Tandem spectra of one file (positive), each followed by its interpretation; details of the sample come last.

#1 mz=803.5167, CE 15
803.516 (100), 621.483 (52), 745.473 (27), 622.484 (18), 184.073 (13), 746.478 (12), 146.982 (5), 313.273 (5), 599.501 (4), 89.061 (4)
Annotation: Unassigned. The spectrum may be mixed. RT = 9.4 min

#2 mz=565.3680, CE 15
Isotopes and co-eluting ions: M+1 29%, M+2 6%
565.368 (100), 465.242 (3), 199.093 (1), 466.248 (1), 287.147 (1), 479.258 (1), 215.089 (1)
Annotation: Best ion formula, uncertain: C31H53N2O5S+. Another ion of the same compound would help confirm this. Estimated probability 0.50. RT = 9.5 min.
Assigned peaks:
- 215.089 = C14H15S+
- 287.147 = C18H23OS+
- 465.242 = C24H37N2O5S+
- 479.258 = C25H39N2O5S+ (C6H14 lost)
- 565.368 = precursor

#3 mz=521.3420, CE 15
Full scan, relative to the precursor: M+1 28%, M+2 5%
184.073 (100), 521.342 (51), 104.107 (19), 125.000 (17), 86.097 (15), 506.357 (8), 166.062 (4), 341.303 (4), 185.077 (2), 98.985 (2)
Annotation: Unassigned. RT = 9.5 min

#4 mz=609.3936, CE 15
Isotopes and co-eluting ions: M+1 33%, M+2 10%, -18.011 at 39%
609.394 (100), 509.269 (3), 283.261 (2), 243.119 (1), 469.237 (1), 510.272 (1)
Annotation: Ion formula C30H59NO9P+; adduct and structure open. What was isolated is the M+1 isotope of that ion. RT = 9.5 min

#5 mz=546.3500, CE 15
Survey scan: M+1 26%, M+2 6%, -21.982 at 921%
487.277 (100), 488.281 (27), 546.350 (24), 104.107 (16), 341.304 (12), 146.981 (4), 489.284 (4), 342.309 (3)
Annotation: Ion formula C26H54NNaO7P+; adduct and structure open. A better scan would help confirm this. RT = 9.6 min

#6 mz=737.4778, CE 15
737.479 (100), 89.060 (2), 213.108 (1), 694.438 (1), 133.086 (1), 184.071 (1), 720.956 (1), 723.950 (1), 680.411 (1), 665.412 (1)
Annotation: Reads as multiply charged ion. Another ion of the same compound would help confirm this. Estimated probability 0.90. The spectrum may be mixed. RT = 9.6 min

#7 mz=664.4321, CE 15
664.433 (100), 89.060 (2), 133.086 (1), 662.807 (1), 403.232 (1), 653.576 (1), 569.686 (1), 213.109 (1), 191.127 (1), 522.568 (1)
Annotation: Best ion formula, uncertain: C30H66NO12S+. The call may need more than this one scan. The spectrum may be mixed. RT = 9.6 min

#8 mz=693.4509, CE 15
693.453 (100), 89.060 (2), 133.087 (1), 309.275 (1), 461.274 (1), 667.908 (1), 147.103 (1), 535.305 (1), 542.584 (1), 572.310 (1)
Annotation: Unassigned. The spectrum may be mixed. RT = 9.7 min

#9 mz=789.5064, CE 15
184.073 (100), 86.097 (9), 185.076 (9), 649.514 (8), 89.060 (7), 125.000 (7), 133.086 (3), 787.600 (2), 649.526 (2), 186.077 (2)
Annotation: No confident match or formula. The spectrum may be mixed. RT = 9.7 min

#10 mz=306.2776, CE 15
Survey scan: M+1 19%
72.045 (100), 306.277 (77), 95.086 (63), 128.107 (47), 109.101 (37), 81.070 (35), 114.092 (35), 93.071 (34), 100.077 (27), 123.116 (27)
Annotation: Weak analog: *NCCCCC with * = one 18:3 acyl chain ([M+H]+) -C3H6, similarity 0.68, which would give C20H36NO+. Ranked ion formulas (unconfirmed): C20H36NO+ (85% of fragment height). Top candidate: [M+H]+ of C20H35NO. Under C20H36NO+: fragment formulas: 128.107 C7H14NO+, 123.116 C9H15+, 114.092 C6H12NO+, 109.101 C8H13+, 100.077 C5H10NO+, 95.086 C7H11+, 93.071 C7H9+, 81.070 C6H9+, 72.045 C3H6NO+. RT = 9.7 min

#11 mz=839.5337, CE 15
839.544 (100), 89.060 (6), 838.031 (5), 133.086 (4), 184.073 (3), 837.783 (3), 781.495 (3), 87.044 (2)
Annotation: Reads as multiply charged ion. Another ion of the same compound would help confirm this. Estimated probability 0.90. The spectrum may be mixed. RT = 9.7 min

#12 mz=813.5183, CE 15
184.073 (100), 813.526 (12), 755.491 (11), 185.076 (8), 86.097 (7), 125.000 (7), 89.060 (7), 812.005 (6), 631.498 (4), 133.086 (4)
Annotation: No confident match or formula. The spectrum may be mixed. RT = 9.7 min

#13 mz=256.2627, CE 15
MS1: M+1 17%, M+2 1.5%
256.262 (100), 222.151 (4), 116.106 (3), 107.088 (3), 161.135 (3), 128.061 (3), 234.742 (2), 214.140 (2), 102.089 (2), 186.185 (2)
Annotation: Unassigned. RT = 9.9 min

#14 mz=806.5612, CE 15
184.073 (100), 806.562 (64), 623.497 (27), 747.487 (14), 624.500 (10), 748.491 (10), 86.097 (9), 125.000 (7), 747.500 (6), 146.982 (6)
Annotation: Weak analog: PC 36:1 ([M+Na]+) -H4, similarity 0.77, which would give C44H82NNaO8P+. The spectrum may be mixed. RT = 10.0 min

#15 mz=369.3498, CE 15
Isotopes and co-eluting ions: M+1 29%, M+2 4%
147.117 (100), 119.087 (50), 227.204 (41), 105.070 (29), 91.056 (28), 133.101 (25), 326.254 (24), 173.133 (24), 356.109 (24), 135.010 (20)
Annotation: Ion formula C27H45+; adduct and structure open. A better scan would help confirm this. Much of the strong signal is not assigned to this ion. RT = 10.0 min

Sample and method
Instrument: Waters SYNAPT G2-S
